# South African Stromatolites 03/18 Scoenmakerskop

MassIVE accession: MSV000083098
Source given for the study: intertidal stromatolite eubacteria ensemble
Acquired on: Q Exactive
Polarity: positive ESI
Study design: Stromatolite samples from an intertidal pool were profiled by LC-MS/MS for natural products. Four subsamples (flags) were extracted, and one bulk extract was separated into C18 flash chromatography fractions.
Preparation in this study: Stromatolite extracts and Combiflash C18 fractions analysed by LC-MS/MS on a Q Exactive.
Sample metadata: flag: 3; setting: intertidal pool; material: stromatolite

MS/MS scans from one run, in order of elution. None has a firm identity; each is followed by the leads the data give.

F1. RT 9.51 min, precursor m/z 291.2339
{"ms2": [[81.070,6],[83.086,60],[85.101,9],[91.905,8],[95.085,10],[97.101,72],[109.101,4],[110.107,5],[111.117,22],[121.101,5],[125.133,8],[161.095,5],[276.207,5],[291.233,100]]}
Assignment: Fragments with one fitting formula: 125.133 C9H17+, 121.101 C9H13+, 111.117 C8H15+, 109.101 C8H13+, 97.101 C7H13+, 85.101 C6H13+, 83.086 C6H11+, 81.070 C6H9+. No formula scored well. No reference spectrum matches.

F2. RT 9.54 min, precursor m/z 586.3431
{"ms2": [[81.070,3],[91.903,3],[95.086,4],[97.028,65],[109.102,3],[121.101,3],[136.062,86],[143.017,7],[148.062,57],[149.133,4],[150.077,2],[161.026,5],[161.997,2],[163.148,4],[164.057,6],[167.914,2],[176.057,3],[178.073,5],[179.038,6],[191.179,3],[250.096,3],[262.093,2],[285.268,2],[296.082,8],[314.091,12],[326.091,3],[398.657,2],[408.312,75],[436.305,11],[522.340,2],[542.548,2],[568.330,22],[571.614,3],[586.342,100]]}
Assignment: No formula scored well. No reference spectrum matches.

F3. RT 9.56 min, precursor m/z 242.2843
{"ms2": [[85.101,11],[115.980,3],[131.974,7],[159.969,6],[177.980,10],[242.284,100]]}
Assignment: The ion is C16H36N+.
